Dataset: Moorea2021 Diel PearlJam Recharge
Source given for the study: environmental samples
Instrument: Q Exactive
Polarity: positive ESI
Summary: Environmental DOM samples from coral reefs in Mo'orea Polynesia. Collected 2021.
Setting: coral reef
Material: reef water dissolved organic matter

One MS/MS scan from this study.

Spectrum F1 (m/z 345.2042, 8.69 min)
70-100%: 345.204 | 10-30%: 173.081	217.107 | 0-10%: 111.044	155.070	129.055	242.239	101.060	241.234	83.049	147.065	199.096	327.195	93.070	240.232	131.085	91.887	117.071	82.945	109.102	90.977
Best ion formula, uncertain: C19H30NaO4+. This ion alone may not settle the call. Estimated probability 0.70.
Peak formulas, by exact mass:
345.204 = C19H30NaO4+ precursor
199.096 = C10H15O4+
173.081 = C8H13O4+
155.070 = C8H11O3+
147.065 = C6H11O4+
131.085 = C10H11+
129.055 = C6H9O3+
117.071 = C9H9+
111.044 = C6H7O2+
109.102 = C8H13+
101.060 = C5H9O2+
93.070 = C7H9+
83.049 = C5H7O+
